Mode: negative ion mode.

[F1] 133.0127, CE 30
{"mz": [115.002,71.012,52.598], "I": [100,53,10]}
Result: The ion is C4H5O5-. (p = 0.92) The spectrum may be mixed. tR 11.5 min.
Peaks:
115.002: C4H3O4-
71.012: C3H3O2-

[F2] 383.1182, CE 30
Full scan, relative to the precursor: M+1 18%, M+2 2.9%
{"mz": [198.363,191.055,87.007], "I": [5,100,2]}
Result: Tentative composition C14H23O12-. (p = 0.67). tR 10.0 min.
Peaks:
191.055: C7H11O6-

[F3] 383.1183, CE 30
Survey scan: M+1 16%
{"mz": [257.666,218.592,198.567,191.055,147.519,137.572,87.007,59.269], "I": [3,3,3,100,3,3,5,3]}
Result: Tentative composition C14H23O12-. (p = 0.67). tR 9.7 min.
Peaks:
191.055: C7H11O6-
87.007: C3H3O3-

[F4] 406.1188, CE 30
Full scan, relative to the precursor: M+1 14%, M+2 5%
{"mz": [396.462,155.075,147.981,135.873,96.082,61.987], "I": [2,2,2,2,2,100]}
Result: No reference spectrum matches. Tentative formulas, best first: C22H20N3O3S- (78% of fragment height); C13H28NO9S2- (78% of fragment height). tR 9.2 min.

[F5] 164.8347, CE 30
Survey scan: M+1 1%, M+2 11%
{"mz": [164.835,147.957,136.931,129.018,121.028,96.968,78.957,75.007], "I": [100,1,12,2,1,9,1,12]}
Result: Likely inorganic or metal-containing ion. (p = 0.80). tR 12.7 min.

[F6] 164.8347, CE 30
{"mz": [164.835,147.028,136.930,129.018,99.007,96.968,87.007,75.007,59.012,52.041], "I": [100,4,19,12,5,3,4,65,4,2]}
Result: Likely inorganic or metal-containing ion. This scan alone may not settle the call. (p = 0.78) The spectrum may be mixed. tR 11.4 min.

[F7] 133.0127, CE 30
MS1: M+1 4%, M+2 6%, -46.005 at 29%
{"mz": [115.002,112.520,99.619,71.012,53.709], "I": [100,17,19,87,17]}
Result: The ion is C4H5O5-. (p = 0.92). tR 13.8 min.
Peaks:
115.002: C4H3O4-
71.012: C3H3O2-

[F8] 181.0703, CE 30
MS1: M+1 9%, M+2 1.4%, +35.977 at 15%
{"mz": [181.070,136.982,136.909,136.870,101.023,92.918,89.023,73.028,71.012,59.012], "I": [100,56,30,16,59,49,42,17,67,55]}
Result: [M-H]- of C6H14O6; a weak lead is Mannitol, OCC(O)C(O)C(O)C(O)CO or something close to it. Likely class: Organooxygen compounds. (p = 0.57). tR 10.1 min.
Peaks:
181.070: C6H13O6- (precursor)
101.023: C4H5O3-
89.023: C3H5O3-
73.028: C3H5O2-
71.012: C3H3O2-
59.012: C2H3O2-
Possible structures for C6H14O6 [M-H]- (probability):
Mannitol, OCC(O)C(O)C(O)C(O)CO 57%
not listed 43%

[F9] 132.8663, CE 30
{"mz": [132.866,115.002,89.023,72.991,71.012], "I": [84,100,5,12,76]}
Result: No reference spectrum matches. Formula: undetermined. The spectrum may be mixed. tR 9.5 min.

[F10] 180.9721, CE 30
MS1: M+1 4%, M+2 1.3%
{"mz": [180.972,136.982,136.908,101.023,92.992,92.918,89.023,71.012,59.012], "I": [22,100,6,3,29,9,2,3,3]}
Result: Likely inorganic or metal-containing ion. (p = 0.80). tR 11.7 min.

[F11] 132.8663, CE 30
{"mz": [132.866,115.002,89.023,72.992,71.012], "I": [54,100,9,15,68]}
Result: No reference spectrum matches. Formula: undetermined. The spectrum may be mixed. tR 10.3 min.

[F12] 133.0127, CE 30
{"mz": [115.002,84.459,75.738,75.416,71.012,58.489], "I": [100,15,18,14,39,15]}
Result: The ion is C4H5O5-. (p = 0.92) The spectrum may be mixed. tR 13.2 min.
Peaks:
115.002: C4H3O4-
71.012: C3H3O2-

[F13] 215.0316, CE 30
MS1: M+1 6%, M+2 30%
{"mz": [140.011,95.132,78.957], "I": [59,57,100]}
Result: Tentative composition C5H12O7P-. tR 9.0 min.

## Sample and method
Organism or sample type: Homo sapiens
Mass spectrometer: Thermo Q Exactive Plus Orbitrap
Study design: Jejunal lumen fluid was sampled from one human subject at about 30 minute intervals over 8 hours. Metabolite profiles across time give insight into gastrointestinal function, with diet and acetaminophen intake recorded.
Material: jejunum lumen supernatant
Method: HILIC, negative mode
Time: time point 6
Run details: factor: Time point 6
Data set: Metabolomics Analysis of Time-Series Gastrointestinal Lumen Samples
